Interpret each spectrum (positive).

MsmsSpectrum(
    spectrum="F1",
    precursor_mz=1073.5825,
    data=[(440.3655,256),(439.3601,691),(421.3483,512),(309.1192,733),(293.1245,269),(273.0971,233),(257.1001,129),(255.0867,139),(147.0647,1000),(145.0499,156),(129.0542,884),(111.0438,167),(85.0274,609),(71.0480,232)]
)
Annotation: Fragment formulas: 147.0647 C6H11O4+, 129.0542 C6H9O3+. Tentatively CC1OC(OC2C(CO)OC(OC3C(O)C(C)OC(OC4CCC5(C)C(CCC6(C)C5C=CC57OCC8(CCC(C)(C)CC85)CCC67C)C4(C)CO)C3OC3OC(CO)C(O)C(O)C3O)C(O)C2O)C(O)C(O)C1O or a related isomer (C54H88O21, [M+H]+). It comes off at 3.0 min.
Candidates for C54H88O21 [M+H]+, with the chance of each: 13% CC1OC(OC2C(CO)OC(OC3C(O)C(C)OC(OC4CCC5(C)C(CCC6(C)C5C=CC57OCC8(CCC(C)(C)CC85)CCC67C)C4(C)CO)C3OC3OC(CO)C(O)C(O)C3O)C(O)C2O)C(O)C(O)C1O; 87% other

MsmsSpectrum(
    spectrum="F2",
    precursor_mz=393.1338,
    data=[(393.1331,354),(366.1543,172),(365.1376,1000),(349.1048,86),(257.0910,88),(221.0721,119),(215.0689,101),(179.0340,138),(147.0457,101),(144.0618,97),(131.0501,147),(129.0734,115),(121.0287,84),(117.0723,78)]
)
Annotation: Neutral losses: CO to 365.1376. Likely formula C23H22O7 ([M+H-H2O]+, ion C23H21O6+). Class: Isoflavonoids. This scan alone may not settle the call. It comes off at 3.5 min.
Candidates for C23H22O7 [M+H-H2O]+, with the chance of each: 14% Sarcolobine, COc1cc2c(cc1OC)C1(O)C(=O)c3ccc4c(c3OC1CO2)C1C(O4)C1(C)C; 10% [IIN-based: Match], C=C(C)C1Cc2c(ccc3c2OC2COc4cc(OC)c(OC)cc4C2(O)C3=O)O1; 76% other

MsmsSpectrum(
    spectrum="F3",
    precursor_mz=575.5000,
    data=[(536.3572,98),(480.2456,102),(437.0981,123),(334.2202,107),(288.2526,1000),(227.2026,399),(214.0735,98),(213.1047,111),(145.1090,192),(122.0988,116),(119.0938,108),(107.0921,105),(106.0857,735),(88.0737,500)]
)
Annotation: Ion formula C32H67N2O6+; adduct and structure open. This scan alone may not settle the call. It comes off at 3.5 min.

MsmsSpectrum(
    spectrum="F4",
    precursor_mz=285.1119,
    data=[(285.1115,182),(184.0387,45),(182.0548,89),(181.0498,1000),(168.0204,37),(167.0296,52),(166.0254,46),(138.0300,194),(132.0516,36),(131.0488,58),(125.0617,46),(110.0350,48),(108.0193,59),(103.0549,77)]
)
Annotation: Main product ions: 181.0498 C9H9O4+, 131.0488 C9H7O+, 103.0549 C8H7+. [M+H]+ of C17H16O4; probably Flavokawain b, COc1cc(O)c(C(=O)C=Cc2ccccc2)c(OC)c1 or a near isomer. It comes off at 3.6 min.
Candidates for C17H16O4 [M+H]+, with the chance of each: 18% Flavokawain b, COc1cc(O)c(C(=O)C=Cc2ccccc2)c(OC)c1; 7% 1-(4-hydroxy-2,6-dimethoxyphenyl)-3-phenylprop-2-en-1-one, COc1cc(O)cc(OC)c1C(=O)C=Cc1ccccc1; 75% other

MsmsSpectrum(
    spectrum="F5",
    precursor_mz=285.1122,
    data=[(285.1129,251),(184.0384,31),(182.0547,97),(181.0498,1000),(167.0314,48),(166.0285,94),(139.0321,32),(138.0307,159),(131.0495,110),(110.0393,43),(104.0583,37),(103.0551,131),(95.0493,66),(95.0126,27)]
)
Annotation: [M+H]+ of C17H16O4; probably Flavokawain b, COc1cc(O)c(C(=O)C=Cc2ccccc2)c(OC)c1 or a near isomer. It comes off at 4.0 min.
Candidates for C17H16O4 [M+H]+, with the chance of each: 18% Flavokawain b, COc1cc(O)c(C(=O)C=Cc2ccccc2)c(OC)c1; 7% 1-(4-hydroxy-2,6-dimethoxyphenyl)-3-phenylprop-2-en-1-one, COc1cc(O)cc(OC)c1C(=O)C=Cc1ccccc1; 75% other

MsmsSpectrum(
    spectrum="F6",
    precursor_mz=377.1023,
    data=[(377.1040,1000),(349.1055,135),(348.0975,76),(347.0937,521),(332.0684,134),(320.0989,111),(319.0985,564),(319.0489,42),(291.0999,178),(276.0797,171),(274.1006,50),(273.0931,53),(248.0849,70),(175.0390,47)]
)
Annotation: Neutral losses: CO to 349.1055, CH2O to 347.0937, C3H2O3 to 291.0999. Peaks explained: 349.1055 C21H17O5+, 347.0937 C21H15O5+, 319.0985 C20H15O4+, 291.0999 C19H15O3+. Tentative composition C22H17O6+. It comes off at 4.1 min.
Candidates, with the chance of each: 18% Justicidin A, COc1cc2c(OC)c3c(c(-c4ccc5c(c4)OCO5)c2cc1OC)C(=O)OC3 as [M+H-H2O]+; 3% Dehydromillettone, CC1(C)C=Cc2c(ccc3c(=O)c4c(oc23)COc2cc3c(cc2-4)OCO3)O1 as [M+H]+; 3% Millettosin, CC1(C)C=Cc2c(ccc3c2OC2COc4cc5c(cc4C2(O)C3=O)OCO5)O1 as [M+H-H2O]+; 76% other

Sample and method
MS platform: Maxis II HD Bruker q-TOF
Material: 4,6-dihydroxy-2-(hydroxymethyl)-5-propan-2-ylcyclohex-2-en-1-one
Run type: standard
Project: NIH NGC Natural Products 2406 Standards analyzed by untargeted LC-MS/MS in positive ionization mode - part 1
